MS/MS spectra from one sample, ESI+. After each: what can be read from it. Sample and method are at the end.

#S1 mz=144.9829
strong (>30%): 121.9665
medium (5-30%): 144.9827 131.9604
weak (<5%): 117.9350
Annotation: Best ion formula, uncertain: C5H2N2NaS+. Much of the strong signal is not assigned to this ion. Retention time: 432 s.

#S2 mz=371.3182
strong (>30%): 129.0548 [C6H9O3+] 147.0655 [C6H11O4+]
medium (5-30%): 101.0589 [C5H9O2+] 83.0500 [C5H7O+] 113.1341 111.0433 [C6H7O2+] 324.3219 133.1056 83.0881 256.0611
Annotation: [M+H]+ of C22H42O4; best candidate, uncertain: Di(2-ethylhexyl) adipate, CCCCC(CC)COC(=O)CCCCC(=O)OCC(CC)CCCC. Likely class: Fatty Acyls. Confidence 0.67. Retention time: 433 s.
Chance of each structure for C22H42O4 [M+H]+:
- 0.67 Di(2-ethylhexyl) adipate, CCCCC(CC)COC(=O)CCCCC(=O)OCC(CC)CCCC
- 0.05 bis(2,2,4-trimethylpentyl) hexanedioate, CC(C)CC(C)(C)COC(=O)CCCCC(=O)OCC(C)(C)CC(C)C
- 0.04 Dioctyl adipate, CCCCCCCCOC(=O)CCCCC(=O)OCCCCCCCC
- 0.24 other

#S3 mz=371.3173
strong (>30%): 129.0552 [C6H9O3+] 147.0666
medium (5-30%): 111.0450 [C6H7O2+] 101.0592 [C5H9O2+] 369.3213 83.0499 [C5H7O+]
Annotation: [M+H]+ of C22H42O4, probably Di(2-ethylhexyl) adipate, CCCCC(CC)COC(=O)CCCCC(=O)OCC(CC)CCCC. Likely class: Fatty Acyls. Confidence 0.84. Retention time: 434 s.
Chance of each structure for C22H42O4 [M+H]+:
- 0.84 Di(2-ethylhexyl) adipate, CCCCC(CC)COC(=O)CCCCC(=O)OCC(CC)CCCC
- 0.16 other

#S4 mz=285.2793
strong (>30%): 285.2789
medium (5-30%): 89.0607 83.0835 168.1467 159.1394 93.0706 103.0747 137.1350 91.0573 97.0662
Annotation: The ion is C18H37O2+. Retention time: 436 s.

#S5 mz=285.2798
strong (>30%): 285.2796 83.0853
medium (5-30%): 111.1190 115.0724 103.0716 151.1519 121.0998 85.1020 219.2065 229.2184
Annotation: Likely Methyl heptadecanoate, CCCCCCCCCCCCCCCCC(=O)OC or a close isomer (C18H36O2, [M+H]+). Retention time: 437 s.

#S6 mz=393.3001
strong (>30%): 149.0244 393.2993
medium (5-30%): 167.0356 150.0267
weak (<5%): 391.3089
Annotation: Likely formula C22H42O4 ([M+Na]+, ion C22H42NaO4+). Retention time: 438 s.

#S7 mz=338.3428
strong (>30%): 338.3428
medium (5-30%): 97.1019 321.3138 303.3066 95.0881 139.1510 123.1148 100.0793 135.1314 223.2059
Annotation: Best ion formula, uncertain: C22H44NO+. Retention time: 440 s.

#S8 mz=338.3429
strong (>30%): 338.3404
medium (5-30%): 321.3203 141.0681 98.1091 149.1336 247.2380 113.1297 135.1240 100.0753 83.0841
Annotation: The ion is C22H44NO+. A better scan would help confirm this. Much of the strong signal is not assigned to this ion. Retention time: 441 s.

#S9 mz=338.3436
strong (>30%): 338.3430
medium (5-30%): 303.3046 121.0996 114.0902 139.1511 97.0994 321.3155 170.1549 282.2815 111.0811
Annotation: The ion is C22H44NO+. A better scan would help confirm this. Retention time: 442 s.

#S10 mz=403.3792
strong (>30%): 89.0595 151.0960 [C6H15O4+]
medium (5-30%): 133.0878 85.1027 99.1162 [C7H15+] 98.9847 113.1321 [C8H17+] 99.0827 97.0661
weak (<5%): 83.0829
Annotation: Likely formula C24H50O4 ([M+H]+, ion C24H51O4+). A better scan would help confirm this. Confidence 0.85. Retention time: 443 s.
Chance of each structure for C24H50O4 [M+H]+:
- 0.35 2-[2-(2-octadecoxyethoxy)ethoxy]ethanol, CCCCCCCCCCCCCCCCCCOCCOCCOCCO
- 0.65 other

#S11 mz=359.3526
strong (>30%): 107.0711 [C4H11O3+] 89.0589 357.3220
medium (5-30%): 85.1012 [C6H13+] 161.1345 232.1758 357.2090 90.0641 109.0954 322.3178
Annotation: Likely formula C22H46O3 ([M+H]+, ion C22H47O3+). A better scan would help confirm this. Confidence 0.89. Retention time: 452 s.
Chance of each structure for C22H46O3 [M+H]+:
- 0.41 2-(2-octadecoxyethoxy)ethanol, CCCCCCCCCCCCCCCCCCOCCOCCO
- 0.03 2-[2-(16-methylheptadecoxy)ethoxy]ethanol, CC(C)CCCCCCCCCCCCCCCOCCOCCO
- 0.03 2-methoxy-3-octadecoxypropan-1-ol, CCCCCCCCCCCCCCCCCCOCC(CO)OC
- 0.53 other

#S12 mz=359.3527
strong (>30%): 107.0706 [C4H11O3+] 89.0593
medium (5-30%): 85.1000 357.2702 357.3185 177.1694
weak (<5%): 359.3473 135.1176 148.0920 90.0620
Annotation: Likely formula C22H46O3 ([M+H]+, ion C22H47O3+). A better scan would help confirm this. Confidence 0.89. Retention time: 452 s.
Chance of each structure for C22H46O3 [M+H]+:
- 0.41 2-(2-octadecoxyethoxy)ethanol, CCCCCCCCCCCCCCCCCCOCCOCCO
- 0.03 2-[2-(16-methylheptadecoxy)ethoxy]ethanol, CC(C)CCCCCCCCCCCCCCCOCCOCCO
- 0.03 2-methoxy-3-octadecoxypropan-1-ol, CCCCCCCCCCCCCCCCCCOCC(CO)OC
- 0.53 other

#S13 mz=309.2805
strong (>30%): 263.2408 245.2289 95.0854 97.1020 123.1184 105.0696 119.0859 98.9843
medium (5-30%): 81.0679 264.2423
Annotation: Best ion formula, uncertain: C20H37O2+. Much of the strong signal is not assigned to this ion. Retention time: 453 s.

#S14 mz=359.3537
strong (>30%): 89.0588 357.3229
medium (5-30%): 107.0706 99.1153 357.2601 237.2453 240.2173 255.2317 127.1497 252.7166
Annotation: Best ion formula, uncertain: C22H47O3+. A better scan would help confirm this. Much of the strong signal is not assigned to this ion. Retention time: 454 s.

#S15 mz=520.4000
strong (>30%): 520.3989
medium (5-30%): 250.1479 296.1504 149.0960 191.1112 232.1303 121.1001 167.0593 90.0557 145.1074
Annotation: Best ion formula, uncertain: C31H54NO5+. A better scan would help confirm this. Retention time: 456 s.

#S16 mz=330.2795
strong (>30%): 330.2809 [C22H36NO+ (precursor)] 314.2495 [C21H32NO+ (loss of CH4)]
medium (5-30%): 300.2348 315.2477 299.2274
weak (<5%): 301.2333 328.2383 177.0997 188.1420 259.1964
Annotation: Best ion formula, uncertain: C22H36NO+. A better scan would help confirm this. Confidence 0.78. Retention time: 458 s.

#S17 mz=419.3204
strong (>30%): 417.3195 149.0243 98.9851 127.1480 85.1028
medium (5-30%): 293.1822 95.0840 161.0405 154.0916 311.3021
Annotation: By mass alone: 127.1480 C9H19+. Formula: undetermined. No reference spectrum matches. Retention time: 460 s.

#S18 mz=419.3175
strong (>30%): 149.0242 [C8H5O3+]
medium (5-30%): 417.3204 167.0341 [C8H7O4+] 85.1002 293.1838 98.9849 150.0285 307.2176 127.1470 137.1335 [C10H17+]
Annotation: Best ion formula, uncertain: C26H43O4+. Likely class: Benzene and substituted derivatives. Confidence 0.61. Retention time: 462 s.

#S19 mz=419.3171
strong (>30%): 149.0232 [C8H5O3+] 85.1006 [C6H13+]
medium (5-30%): 417.3214 98.9843 416.3635 161.1342 417.2442 84.9973 107.0874 294.1796
Annotation: Best ion formula, uncertain: C26H43O4+. Likely class: Benzene and substituted derivatives. Confidence 0.86. Retention time: 462 s.
Chance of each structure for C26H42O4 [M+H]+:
- 0.26 Diisononyl phthalate, CC(C)CCCCCCOC(=O)c1ccccc1C(=O)OCCCCCCC(C)C
- 0.05 bis(4,5-dimethylheptyl) benzene-1,2-dicarboxylate, CCC(C)C(C)CCCOC(=O)c1ccccc1C(=O)OCCCC(C)C(C)CC
- 0.04 2-(15-methylheptadecoxycarbonyl)benzoic acid, CCC(C)CCCCCCCCCCCCCCOC(=O)c1ccccc1C(=O)O
- 0.04 Octyl decyl phthalate, CCCCCCCCCCOC(=O)c1ccccc1C(=O)OCCCCCCCC
- 0.03 2-(16-methylheptadecoxycarbonyl)benzoic acid, CC(C)CCCCCCCCCCCCCCCOC(=O)c1ccccc1C(=O)O
- 0.58 other

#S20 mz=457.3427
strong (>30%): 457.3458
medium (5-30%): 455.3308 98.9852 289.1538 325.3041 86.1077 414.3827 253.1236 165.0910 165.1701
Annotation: Best ion formula, uncertain: C24H51NaO4P+. Another ion of the same compound would help confirm this. Retention time: 464 s.

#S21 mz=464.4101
strong (>30%): 184.1708 [C11H22NO+] 202.1817 [C11H24NO2+] 174.1853 [C10H24NO+]
medium (5-30%): 185.1716 98.9833 156.1748 [C10H22N+]
weak (<5%): 462.4026 311.2958 [C20H39O2+ (loss of C9H15NO)] 141.1333 85.0668
Annotation: Best ion formula, uncertain: C29H54NO3+. Confidence 0.55. Retention time: 465 s.

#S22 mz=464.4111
strong (>30%): 184.1705 [C11H22NO+] 202.1800 [C11H24NO2+]
medium (5-30%): 174.1856 [C10H24NO+] 185.1713 203.1856 156.1730 175.1905
weak (<5%): 283.2580 81.0698
Annotation: Best ion formula, uncertain: C29H54NO3+. Confidence 0.55. Retention time: 466 s.

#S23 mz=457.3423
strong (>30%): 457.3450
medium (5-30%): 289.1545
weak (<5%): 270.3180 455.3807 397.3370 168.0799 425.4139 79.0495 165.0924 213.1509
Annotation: Best ion formula, uncertain: C24H51NaO4P+. Another ion of the same compound would help confirm this. Retention time: 466 s.

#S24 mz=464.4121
strong (>30%): 184.1703 [C11H22NO+] 202.1817 [C11H24NO2+]
medium (5-30%): 174.1859 [C10H24NO+] 185.1745 203.1867
Annotation: Best ion formula, uncertain: C29H54NO3+. Confidence 0.55. Retention time: 467 s.

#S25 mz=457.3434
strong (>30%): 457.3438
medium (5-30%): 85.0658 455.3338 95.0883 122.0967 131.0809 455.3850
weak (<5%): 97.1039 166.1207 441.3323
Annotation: Best ion formula, uncertain: C24H51NaO4P+. Another ion of the same compound would help confirm this. Retention time: 467 s.

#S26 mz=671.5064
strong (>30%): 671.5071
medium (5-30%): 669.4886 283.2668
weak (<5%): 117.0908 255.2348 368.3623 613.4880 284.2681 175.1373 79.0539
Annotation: By mass alone: 79.0539 C6H7+. Formula: undetermined. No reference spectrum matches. Retention time: 470 s.

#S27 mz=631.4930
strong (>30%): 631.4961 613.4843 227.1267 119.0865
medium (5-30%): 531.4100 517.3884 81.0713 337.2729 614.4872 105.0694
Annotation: Best ion formula, uncertain: C39H67O6+. Retention time: 470 s.

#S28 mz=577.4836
strong (>30%): 277.2160 [C18H29O2+] 295.2296
medium (5-30%): 195.1397 125.0987 109.1021 [C8H13+] 151.1137 95.0843 135.1177 [C10H15+] 173.1191 189.1126 [C9H17O4+]
Annotation: Best ion formula, uncertain: C36H65O5+. Confidence 0.66. Retention time: 471 s.

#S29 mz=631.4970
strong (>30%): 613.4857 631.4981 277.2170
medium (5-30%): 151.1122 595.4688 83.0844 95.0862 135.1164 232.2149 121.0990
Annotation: Best ion formula, uncertain: C39H67O6+. A better scan would help confirm this. Retention time: 471 s.

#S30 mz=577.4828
strong (>30%): 277.2162 [C18H29O2+] 295.2276 [C18H31O3+] 265.2550
medium (5-30%): 189.1130 [C9H17O4+] 278.2209 151.1117 [C10H15O+] 125.0970 [C8H13O+] 177.1262 259.2046 [C18H27O+] 173.1178 [C9H17O3+]
Annotation: Best ion formula, uncertain: C36H65O5+. Confidence 0.63. Retention time: 472 s.

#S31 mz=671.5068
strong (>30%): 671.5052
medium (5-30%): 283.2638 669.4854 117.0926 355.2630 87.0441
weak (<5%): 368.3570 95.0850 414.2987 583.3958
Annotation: By mass alone: 95.0850 C7H11+, 87.0441 C4H7O2+. Formula: undetermined. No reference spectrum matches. Retention time: 472 s.

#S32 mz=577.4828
strong (>30%): 277.2163 [C18H29O2+] 295.2282 [C18H31O3+]
medium (5-30%): 189.1125 [C9H17O4+] 173.1174 [C9H17O3+] 265.2550 278.2192 195.1378 [C12H19O2+] 405.3747 [C27H49O2+ (loss of C9H16O3)] 95.0858 [C7H11+] 296.2314
Annotation: Best ion formula, uncertain: C36H65O5+. Confidence 0.63. Retention time: 473 s.

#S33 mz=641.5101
strong (>30%): 294.2438 [C18H32NO2+] 237.2209 [C16H29O+] 399.2844 [C21H39N2O5+] 106.0490 [C3H8NO3+]
medium (5-30%): 145.0644 [C10H9O+] 81.0706 [C6H9+] 312.2550 [C18H34NO3+] 123.1174 [C9H15+] 295.2431 [C22H31+] 623.5181
Annotation: Likely formula C36H68N2O7 ([M+H]+, ion C36H69N2O7+). Likely class: Carboxylic acids and derivatives. Confidence 0.95. Retention time: 473 s.
Chance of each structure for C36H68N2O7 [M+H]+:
- 0.13 CC(C)CCCCCCCCCCCC(=O)OC(CCCCCCCCCCC(C)C)CC(=O)NCC(=O)NC(CO)C(=O)O
- 0.11 NAGlySer 15:0/16:0, CCCCCCCCCCCCCCC(=O)OC(CCCCCCCC)CCCCCCC(=O)NCC(=O)NC(CO)C(=O)O
- 0.09 Topostin D (D640), CCCCCCCCCCCCCC(CC(=O)NCC(=O)NC(CO)C(=O)O)OC(=O)CCCCCCCCCCCC(C)C
- 0.67 other

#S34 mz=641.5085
strong (>30%): 294.2442 [C18H32NO2+] 399.2888 312.2564 [C21H32N2+•] 237.2203 [C16H29O+] 109.1005 [C8H13+] 83.0851 [C6H11+] 330.2643 [C18H36NO4+] 295.2446 116.0338 [C4H6NO3+] 266.2537
Annotation: Likely formula C36H68N2O7 ([M+H]+, ion C36H69N2O7+). Likely class: Carboxylic acids and derivatives. Confidence 1.00. Retention time: 474 s.
Chance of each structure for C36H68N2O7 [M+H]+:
- 0.21 NAGlySer 15:0/16:0, CCCCCCCCCCCCCCC(=O)OC(CCCCCCCC)CCCCCCC(=O)NCC(=O)NC(CO)C(=O)O
- 0.19 CC(C)CCCCCCCCCCCC(=O)OC(CCCCCCCCCCC(C)C)CC(=O)NCC(=O)NC(CO)C(=O)O
- 0.06 Topostin D (D640), CCCCCCCCCCCCCC(CC(=O)NCC(=O)NC(CO)C(=O)O)OC(=O)CCCCCCCCCCCC(C)C
- 0.03 CCCCCCCCCCCCCC(=O)OC(CCCCCCCC)CCCCCCCC(=O)NCC(=O)NC(CO)C(=O)O
- 0.03 CC(C)CCCCCCCCCCCC(CC(=O)NCC(=O)NC(CO)C(=O)O)OC(=O)CCCCCCCCCCC(C)C (in silico)
- 0.48 other

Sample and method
Species: Homo sapiens
Instrument: maXis
Sample metadata: method: RP C18 LC-MS/MS positive, maXis qTOF; extract: 90% ethanol; material: feces (swab extract)
Study: AMG 500 antibiotics 09222016
MassIVE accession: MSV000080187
